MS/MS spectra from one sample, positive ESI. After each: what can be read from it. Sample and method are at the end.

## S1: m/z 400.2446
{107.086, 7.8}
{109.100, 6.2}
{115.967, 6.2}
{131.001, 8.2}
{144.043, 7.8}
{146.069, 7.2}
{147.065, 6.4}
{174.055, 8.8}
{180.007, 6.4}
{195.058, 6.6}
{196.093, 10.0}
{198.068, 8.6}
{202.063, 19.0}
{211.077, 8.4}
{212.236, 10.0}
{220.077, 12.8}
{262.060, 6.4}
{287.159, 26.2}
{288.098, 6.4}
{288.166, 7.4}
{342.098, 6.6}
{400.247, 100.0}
Ion formula C22H35NNaO4+; adduct and structure open. Another ion of the same compound would help confirm this. Retention time: 9.7 min.

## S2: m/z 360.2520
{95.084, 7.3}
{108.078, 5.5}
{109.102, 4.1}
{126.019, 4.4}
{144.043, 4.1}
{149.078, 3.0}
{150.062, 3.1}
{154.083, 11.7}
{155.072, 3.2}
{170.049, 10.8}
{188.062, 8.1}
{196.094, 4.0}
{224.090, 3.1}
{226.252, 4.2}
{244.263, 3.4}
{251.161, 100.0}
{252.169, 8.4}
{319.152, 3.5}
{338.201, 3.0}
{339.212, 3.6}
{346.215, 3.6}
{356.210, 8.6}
Ion formula probably C22H34NO3+. Confidence 0.66. Retention time: 9.8 min.
Assigned peaks: 251.161 C15H23O3+; 154.083 C8H12NO2+; 144.043 C9H6NO+; 126.019 C5H4NO3+; 109.102 C8H13+; 95.084 C7H11+

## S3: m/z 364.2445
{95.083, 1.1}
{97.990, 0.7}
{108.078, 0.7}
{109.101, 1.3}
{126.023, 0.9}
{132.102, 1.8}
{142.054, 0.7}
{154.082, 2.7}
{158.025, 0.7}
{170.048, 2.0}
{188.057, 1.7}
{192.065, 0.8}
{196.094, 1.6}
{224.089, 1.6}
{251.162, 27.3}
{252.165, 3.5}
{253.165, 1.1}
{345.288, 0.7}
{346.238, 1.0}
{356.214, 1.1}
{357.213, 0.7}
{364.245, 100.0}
Ion formula probably C19H35NNaO4+. Confidence 0.53. Retention time: 9.8 min.
Assigned peaks: 364.245 precursor; 224.089 C9H15NNaO4+; 154.082 C6H13NNaO2+; 132.102 C6H14NO2+; 109.101 C8H13+

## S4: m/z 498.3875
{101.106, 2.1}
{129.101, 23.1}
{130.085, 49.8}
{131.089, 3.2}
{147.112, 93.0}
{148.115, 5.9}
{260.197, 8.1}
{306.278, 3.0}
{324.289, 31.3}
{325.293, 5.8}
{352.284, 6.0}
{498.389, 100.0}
C27H52N3O5+; most likely C27H51N3O5 as [M+H]+. No structure assigned. Confidence 0.81. Retention time: 8.9 min.
Assigned peaks: 498.389 precursor; 352.284 C21H38NO3+; 324.289 C20H38NO2+; 147.112 C6H15N2O2+; 130.085 C6H12NO2+

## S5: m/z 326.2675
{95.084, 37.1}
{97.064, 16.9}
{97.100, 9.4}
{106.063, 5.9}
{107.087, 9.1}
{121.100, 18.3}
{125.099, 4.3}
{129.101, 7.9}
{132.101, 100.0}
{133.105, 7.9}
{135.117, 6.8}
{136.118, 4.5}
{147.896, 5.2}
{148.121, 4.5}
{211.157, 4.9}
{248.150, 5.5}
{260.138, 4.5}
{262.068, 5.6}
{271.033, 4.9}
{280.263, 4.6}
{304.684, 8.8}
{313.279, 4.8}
Ion formula probably C19H36NO3+. A better scan would help confirm this. Confidence 0.85. Retention time: 10.3 min.
Assigned peaks: 280.263 C18H34NO+ loss of CH2O2; 135.117 C10H15+; 132.101 C6H14NO2+; 121.100 C9H13+; 107.087 C8H11+; 106.063 C7H8N+; 97.100 C7H13+; 97.064 C6H9O+; 95.084 C7H11+

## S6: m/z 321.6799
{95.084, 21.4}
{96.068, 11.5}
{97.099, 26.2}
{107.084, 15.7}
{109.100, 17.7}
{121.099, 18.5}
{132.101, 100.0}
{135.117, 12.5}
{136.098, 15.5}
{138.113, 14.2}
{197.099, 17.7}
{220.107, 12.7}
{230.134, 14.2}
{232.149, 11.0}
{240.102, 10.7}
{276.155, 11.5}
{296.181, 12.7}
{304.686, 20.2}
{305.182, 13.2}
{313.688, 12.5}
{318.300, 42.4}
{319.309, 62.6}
By mass alone: 97.099 C7H13+. No confident formula. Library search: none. Retention time: 10.2 min.

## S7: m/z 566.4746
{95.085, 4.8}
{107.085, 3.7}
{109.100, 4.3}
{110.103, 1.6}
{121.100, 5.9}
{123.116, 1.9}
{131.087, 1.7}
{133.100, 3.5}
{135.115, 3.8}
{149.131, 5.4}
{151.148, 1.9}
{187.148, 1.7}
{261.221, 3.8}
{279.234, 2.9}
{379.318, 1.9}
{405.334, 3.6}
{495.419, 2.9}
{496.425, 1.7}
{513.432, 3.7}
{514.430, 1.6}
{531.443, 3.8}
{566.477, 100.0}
Ion formula probably C34H64NO5+. Confidence 0.55. Retention time: 9.4 min.
Assigned peaks: 566.477 precursor; 531.443 C34H59O4+ loss of H2O + NH3; 513.432 C34H57O3+ loss of 2 H2O + NH3; 495.419 C34H55O2+ loss of H9NO3; 405.334 C26H45O3+; 379.318 C24H43O3+; 261.221 C18H29O+; 187.148 C14H19+; 151.148 C11H19+; 149.131 C11H17+; 135.115 C10H15+; 133.100 C10H13+; 123.116 C9H15+; 121.100 C9H13+; 109.100 C8H13+; 107.085 C8H11+; 95.085 C7H11+

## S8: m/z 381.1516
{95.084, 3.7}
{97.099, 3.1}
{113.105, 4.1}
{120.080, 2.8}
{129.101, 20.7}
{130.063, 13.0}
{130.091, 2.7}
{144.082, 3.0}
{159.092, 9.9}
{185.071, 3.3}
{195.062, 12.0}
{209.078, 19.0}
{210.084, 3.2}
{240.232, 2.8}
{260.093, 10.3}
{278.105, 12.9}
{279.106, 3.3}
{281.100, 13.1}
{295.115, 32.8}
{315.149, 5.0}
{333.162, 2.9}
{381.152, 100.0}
By mass alone: 113.105 C6H13N2+, 97.099 C7H13+. No confident formula. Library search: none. Retention time: 8.3 min.

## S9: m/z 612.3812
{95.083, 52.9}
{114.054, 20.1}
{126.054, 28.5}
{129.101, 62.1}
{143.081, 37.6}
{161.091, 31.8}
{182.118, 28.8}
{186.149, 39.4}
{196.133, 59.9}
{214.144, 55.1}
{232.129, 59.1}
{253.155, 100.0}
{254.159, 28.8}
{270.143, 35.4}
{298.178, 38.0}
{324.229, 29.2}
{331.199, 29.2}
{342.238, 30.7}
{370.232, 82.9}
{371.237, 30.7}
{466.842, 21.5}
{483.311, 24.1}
No confident formula. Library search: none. Retention time: 9.3 min.

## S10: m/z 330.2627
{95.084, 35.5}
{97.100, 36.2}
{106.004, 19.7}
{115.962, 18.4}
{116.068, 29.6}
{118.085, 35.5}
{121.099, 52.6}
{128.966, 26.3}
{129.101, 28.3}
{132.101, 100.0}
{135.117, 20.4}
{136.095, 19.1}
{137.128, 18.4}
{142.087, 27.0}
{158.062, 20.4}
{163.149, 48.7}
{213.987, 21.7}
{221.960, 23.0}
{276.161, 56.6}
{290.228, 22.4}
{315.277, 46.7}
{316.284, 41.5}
Ion formula probably C18H36NO4+. Retention time: 9.8 min.

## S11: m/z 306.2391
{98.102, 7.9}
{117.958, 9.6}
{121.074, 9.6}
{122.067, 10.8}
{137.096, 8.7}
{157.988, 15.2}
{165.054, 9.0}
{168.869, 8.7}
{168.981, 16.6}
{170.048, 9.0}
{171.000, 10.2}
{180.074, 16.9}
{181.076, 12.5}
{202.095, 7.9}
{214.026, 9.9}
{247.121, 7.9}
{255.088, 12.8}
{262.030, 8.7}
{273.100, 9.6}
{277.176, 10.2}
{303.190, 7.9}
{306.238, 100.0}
Ion formula probably C19H32NO2+. A better scan would help confirm this. Retention time: 10.3 min.

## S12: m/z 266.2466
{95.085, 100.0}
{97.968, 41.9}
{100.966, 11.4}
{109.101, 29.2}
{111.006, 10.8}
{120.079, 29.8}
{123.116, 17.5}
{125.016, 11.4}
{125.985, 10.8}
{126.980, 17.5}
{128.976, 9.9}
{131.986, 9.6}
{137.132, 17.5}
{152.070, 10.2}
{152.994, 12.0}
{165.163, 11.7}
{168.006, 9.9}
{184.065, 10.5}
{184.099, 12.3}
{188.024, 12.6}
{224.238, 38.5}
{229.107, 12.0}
Ion formula probably C17H32NO+. Confidence 0.58. Retention time: 10.4 min.
Assigned peaks: 224.238 C15H30N+ loss of C2H2O; 165.163 C12H21+; 137.132 C10H17+; 123.116 C9H15+; 120.079 C8H10N+; 109.101 C8H13+; 95.085 C7H11+

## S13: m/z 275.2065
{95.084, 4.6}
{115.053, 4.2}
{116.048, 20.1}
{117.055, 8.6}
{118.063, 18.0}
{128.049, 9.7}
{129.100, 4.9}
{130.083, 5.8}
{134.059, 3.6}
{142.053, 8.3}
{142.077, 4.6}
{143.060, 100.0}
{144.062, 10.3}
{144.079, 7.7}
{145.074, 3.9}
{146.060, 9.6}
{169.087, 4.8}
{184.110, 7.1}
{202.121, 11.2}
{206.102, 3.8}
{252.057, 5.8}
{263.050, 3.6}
Tentative formulas, best first: C12H27N4O3+ (score 0.15, explains 84%). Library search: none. Retention time: 8.3 min.

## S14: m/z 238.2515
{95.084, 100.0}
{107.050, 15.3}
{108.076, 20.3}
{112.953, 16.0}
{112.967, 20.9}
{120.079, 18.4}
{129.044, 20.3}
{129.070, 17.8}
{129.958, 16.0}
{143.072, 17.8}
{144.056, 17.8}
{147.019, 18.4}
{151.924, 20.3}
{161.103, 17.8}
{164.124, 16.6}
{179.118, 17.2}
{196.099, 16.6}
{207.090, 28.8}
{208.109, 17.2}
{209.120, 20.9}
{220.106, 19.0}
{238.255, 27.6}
Ion formula probably C16H32N+. Much of the strong signal is not assigned to this ion. Retention time: 8.9 min.

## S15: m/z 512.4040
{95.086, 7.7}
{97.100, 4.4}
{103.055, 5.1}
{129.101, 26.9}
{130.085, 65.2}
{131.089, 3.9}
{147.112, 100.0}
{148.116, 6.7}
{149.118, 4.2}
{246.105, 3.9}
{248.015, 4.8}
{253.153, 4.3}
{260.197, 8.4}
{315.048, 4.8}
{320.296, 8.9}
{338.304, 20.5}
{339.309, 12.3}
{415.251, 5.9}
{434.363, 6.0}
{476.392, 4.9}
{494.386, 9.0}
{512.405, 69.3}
C28H54N3O5+; most likely C28H53N3O5 as [M+H]+. No structure assigned. Confidence 0.79. Retention time: 9.2 min.
Assigned peaks: 512.405 precursor; 434.363 C27H48NO3+ loss of CH6N2O2; 338.304 C21H40NO2+; 320.296 C21H38NO+; 253.153 C13H21N2O3+; 147.112 C6H15N2O2+; 130.085 C6H12NO2+; 103.055 C8H7+; 97.100 C7H13+; 95.086 C7H11+

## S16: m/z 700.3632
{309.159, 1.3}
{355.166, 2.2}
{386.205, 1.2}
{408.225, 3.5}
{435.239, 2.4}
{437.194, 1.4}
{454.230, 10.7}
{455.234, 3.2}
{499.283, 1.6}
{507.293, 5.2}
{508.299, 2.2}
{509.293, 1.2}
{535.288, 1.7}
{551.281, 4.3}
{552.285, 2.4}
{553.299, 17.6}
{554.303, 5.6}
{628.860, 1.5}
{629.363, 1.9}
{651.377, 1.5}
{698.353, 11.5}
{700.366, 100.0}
Tentative formulas, best first: C38H54NO11+ (score 0.13, explains 97%). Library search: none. Retention time: 9.4 min.

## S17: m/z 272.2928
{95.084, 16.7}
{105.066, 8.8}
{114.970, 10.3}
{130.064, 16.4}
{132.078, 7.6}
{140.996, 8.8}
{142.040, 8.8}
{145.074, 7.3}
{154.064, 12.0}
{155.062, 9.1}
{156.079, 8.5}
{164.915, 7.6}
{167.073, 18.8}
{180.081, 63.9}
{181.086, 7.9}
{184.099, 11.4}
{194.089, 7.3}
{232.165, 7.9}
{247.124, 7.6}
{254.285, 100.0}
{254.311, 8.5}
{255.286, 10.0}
Ion formula probably C17H38NO+. Much of the strong signal is not assigned to this ion. Retention time: 10.1 min.

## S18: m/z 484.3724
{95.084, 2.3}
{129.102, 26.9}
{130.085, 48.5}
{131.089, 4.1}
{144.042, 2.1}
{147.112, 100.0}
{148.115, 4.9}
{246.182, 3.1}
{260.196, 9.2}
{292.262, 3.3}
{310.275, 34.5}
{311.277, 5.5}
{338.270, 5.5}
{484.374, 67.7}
C26H50N3O5+; most likely C26H49N3O5 as [M+H]+. No structure assigned. Confidence 0.84. Retention time: 8.4 min.
Assigned peaks: 484.374 precursor; 310.275 C19H36NO2+; 260.196 C12H26N3O3+; 147.112 C6H15N2O2+; 130.085 C6H12NO2+

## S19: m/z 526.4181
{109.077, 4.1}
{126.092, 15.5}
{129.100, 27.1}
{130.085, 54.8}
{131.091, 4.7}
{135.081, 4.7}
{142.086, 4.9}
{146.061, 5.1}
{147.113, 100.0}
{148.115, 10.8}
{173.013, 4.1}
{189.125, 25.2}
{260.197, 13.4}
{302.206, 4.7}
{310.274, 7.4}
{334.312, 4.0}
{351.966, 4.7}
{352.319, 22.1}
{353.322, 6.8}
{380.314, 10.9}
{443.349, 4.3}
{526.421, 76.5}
Ion formula probably C29H56N3O5+. Confidence 0.75. Retention time: 9.5 min.
Assigned peaks: 526.421 precursor; 352.319 C22H42NO2+; 334.312 C22H40NO+; 310.274 C19H36NO2+; 302.206 C14H28N3O4+; 147.113 C6H15N2O2+; 142.086 C7H12NO2+; 135.081 C9H11O+; 130.085 C6H12NO2+; 126.092 C7H12NO+; 109.077 C6H9N2+

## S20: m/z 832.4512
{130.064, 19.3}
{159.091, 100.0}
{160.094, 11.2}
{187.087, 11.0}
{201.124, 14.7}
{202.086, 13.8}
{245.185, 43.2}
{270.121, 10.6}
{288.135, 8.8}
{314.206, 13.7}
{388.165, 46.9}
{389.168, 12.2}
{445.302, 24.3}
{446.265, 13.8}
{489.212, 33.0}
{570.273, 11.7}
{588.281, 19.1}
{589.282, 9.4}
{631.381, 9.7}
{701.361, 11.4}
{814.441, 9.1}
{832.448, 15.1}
Ion formula probably C44H62N7O9+. Confidence 0.59. Retention time: 9.5 min.
Assigned peaks: 832.448 precursor; 814.441 C44H60N7O8+ loss of H2O; 270.121 C15H16N3O2+; 245.185 C12H25N2O3+; 202.086 C12H12NO2+; 187.087 C11H11N2O+; 159.091 C10H11N2+; 130.064 C9H8N+

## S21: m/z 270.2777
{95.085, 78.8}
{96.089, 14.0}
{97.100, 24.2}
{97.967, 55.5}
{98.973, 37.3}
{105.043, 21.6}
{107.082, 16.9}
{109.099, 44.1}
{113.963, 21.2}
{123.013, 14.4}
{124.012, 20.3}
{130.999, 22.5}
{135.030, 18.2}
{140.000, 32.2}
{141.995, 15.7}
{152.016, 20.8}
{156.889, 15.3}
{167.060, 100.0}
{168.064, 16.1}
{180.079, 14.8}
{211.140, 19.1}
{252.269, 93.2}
Ion formula probably C17H36NO+. Much of the strong signal is not assigned to this ion. Retention time: 9.4 min.

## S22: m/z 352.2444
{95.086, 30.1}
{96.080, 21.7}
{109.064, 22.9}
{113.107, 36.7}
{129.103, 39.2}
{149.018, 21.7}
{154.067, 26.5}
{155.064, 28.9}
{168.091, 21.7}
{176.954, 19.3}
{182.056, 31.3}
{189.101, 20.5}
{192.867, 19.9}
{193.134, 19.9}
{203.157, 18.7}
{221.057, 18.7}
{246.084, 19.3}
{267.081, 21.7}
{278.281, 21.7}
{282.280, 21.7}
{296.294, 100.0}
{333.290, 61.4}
Ion formula probably C18H35NNaO4+. Another ion of the same compound would help confirm this. Much of the strong signal is not assigned to this ion. Retention time: 9.9 min.

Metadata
Sample origin: Photorhabdus or Xenorhabdus
Instrument: impact
Preparation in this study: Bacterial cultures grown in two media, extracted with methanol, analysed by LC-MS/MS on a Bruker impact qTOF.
Material: bacterial culture extract
Method: Bruker impact qTOF LC-MS/MS
Extract: methanol
Title: PhotoXeno Thai screen
Accession: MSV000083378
